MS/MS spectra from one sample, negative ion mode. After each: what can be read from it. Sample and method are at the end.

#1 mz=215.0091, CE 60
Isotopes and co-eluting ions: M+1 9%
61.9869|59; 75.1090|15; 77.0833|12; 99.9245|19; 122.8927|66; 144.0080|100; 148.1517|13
Likely inorganic or metal-containing ion. Confidence 0.80. Retention time: 9.2 min.

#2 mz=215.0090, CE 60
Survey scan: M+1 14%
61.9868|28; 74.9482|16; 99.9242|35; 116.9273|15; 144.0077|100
Likely inorganic or metal-containing ion. Confidence 0.80. Retention time: 9.5 min.

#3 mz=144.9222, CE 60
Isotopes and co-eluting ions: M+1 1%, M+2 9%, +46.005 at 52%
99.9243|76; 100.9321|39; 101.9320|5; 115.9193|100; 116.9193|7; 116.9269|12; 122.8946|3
Likely inorganic or metal-containing ion. Confidence 0.80. Retention time: 9.5 min.

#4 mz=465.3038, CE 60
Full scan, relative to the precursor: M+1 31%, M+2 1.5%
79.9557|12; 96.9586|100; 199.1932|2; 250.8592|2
Ion formula C27H45O4S-; adduct and structure open. Retention time: 9.7 min.

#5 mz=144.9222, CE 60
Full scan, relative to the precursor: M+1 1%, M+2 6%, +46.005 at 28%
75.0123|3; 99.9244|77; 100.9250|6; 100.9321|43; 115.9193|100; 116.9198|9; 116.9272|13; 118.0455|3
Likely inorganic or metal-containing ion. Confidence 0.80. Retention time: 9.8 min.

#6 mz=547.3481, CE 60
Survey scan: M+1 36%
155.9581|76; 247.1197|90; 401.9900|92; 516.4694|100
Tentative composition C28H51O10-. A better scan would help confirm this. Some main peaks are unassigned, so the spectrum may be mixed. Retention time: 9.9 min.

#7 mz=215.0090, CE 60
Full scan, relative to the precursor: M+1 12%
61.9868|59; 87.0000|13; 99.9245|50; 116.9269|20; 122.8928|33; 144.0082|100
Likely inorganic or metal-containing ion. Confidence 0.80. Retention time: 9.9 min.

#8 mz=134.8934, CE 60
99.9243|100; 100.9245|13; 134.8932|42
Likely inorganic or metal-containing ion. A better scan would help confirm this. Confidence 0.78. Retention time: 9.9 min.

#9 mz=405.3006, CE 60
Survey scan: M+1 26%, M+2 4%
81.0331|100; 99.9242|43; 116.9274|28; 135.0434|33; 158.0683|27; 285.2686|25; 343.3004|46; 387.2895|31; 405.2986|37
Tentative composition C25H41O4-. A better scan would help confirm this. Retention time: 10.0 min.

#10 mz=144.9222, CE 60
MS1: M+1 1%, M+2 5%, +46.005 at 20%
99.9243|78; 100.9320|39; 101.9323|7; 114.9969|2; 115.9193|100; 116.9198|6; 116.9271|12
Likely inorganic or metal-containing ion. Confidence 0.80. Retention time: 10.0 min.

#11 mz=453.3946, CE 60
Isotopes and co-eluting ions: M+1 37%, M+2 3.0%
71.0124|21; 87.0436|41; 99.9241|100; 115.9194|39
Tentative composition C28H53O4-. A better scan would help confirm this. Some main peaks are unassigned, so the spectrum may be mixed. Retention time: 10.2 min.

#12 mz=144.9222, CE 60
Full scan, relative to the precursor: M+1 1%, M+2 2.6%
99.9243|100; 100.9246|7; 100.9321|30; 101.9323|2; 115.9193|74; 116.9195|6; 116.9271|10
Likely inorganic or metal-containing ion. Confidence 0.80. Retention time: 10.2 min.

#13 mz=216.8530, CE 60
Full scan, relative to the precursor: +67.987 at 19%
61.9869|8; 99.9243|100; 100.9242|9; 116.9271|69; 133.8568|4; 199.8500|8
Likely inorganic or metal-containing ion. Confidence 0.80. Retention time: 10.3 min.

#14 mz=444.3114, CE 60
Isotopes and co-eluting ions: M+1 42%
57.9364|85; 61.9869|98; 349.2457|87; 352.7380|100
Tentative composition C27H42NO4-. Some main peaks are unassigned, so the spectrum may be mixed. Retention time: 10.3 min.

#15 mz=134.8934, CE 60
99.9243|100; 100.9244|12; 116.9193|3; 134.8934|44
Likely inorganic or metal-containing ion. Confidence 0.80. Retention time: 10.4 min.

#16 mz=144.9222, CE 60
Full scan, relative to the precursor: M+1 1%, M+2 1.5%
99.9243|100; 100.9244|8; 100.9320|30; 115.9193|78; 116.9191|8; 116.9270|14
Likely inorganic or metal-containing ion. Confidence 0.80. Retention time: 10.5 min.

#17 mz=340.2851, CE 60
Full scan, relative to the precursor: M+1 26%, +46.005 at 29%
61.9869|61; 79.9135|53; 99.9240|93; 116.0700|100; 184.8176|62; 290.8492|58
Tentative composition C20H38NO3-. A better scan would help confirm this. Some main peaks are unassigned, so the spectrum may be mixed. Retention time: 10.5 min.

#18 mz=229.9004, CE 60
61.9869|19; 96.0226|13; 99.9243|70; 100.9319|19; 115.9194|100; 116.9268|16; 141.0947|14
Likely inorganic or metal-containing ion. Confidence 0.80. Retention time: 10.5 min.

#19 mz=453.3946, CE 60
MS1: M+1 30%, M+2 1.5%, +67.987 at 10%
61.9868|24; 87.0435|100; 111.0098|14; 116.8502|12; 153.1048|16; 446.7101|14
Tentative composition C28H53O4-. Some main peaks are unassigned, so the spectrum may be mixed. Retention time: 10.6 min.

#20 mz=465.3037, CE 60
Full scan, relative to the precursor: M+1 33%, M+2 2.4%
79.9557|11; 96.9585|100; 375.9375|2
[M-H]- of C27H46O4S; best candidate, uncertain: cholesterol sulfate, CC(C)CCCC(C)C1CCC2C3CC=C4CC(OS(=O)(=O)O)CCC4(C)C3CCC12C. Some main peaks are unassigned, so the spectrum may be mixed. Retention time: 10.6 min.

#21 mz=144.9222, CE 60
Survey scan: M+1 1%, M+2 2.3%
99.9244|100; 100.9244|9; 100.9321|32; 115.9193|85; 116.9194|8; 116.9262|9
Likely inorganic or metal-containing ion. Confidence 0.80. Retention time: 10.7 min.

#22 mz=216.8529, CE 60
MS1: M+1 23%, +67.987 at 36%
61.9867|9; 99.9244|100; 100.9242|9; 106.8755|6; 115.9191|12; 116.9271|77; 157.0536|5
Likely inorganic or metal-containing ion. Confidence 0.80. Retention time: 10.7 min.

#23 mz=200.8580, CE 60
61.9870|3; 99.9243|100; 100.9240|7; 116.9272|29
Likely inorganic or metal-containing ion. Confidence 0.80. Retention time: 10.7 min.

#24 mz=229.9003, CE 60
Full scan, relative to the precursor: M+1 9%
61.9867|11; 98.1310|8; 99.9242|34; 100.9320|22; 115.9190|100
Likely inorganic or metal-containing ion. Confidence 0.80. Retention time: 10.7 min.

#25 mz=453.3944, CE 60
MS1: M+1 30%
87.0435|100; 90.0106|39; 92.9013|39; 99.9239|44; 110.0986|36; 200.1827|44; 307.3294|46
Tentative composition C28H53O4-. A better scan would help confirm this. Some main peaks are unassigned, so the spectrum may be mixed. Retention time: 10.8 min.

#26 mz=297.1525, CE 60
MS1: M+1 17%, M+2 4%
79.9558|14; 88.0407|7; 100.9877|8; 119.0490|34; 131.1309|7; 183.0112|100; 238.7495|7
Small ions: 131.1309 C5H15N4-, 88.0407 C3H6NO2-. Retention time: 10.8 min.

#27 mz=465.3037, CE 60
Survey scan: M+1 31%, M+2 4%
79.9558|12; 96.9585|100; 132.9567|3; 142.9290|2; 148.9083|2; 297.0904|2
Ion formula C27H45O4S-; adduct and structure open. Some main peaks are unassigned, so the spectrum may be mixed. Retention time: 10.9 min.

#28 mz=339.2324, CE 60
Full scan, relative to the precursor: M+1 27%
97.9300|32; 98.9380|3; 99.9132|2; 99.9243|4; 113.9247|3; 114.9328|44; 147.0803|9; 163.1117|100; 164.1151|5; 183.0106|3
[M-H]- of C23H32O2; best candidate, uncertain: 2,2`-Methylenebis(6-tert-butyl-p-cresol), Cc1cc(Cc2cc(C)cc(C(C)(C)C)c2O)c(O)c(C(C)(C)C)c1. Retention time: 10.9 min.

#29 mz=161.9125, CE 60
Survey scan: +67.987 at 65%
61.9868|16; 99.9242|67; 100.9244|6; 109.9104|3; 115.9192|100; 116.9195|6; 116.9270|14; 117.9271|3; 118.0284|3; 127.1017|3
Likely inorganic or metal-containing ion. Confidence 0.80. Retention time: 11.0 min.

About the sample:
Source: Rattus norvegicus
MS platform: Thermo Q Exactive Orbitrap
Treatment: Rhododendron molle extract
Material: feces
Health: CCl4-induced liver fibrosis
Dose: 0.315 g/kg body weight
Time: 2 weeks
Sample metadata: concentration: 0.315g/kg (body weight)
Project: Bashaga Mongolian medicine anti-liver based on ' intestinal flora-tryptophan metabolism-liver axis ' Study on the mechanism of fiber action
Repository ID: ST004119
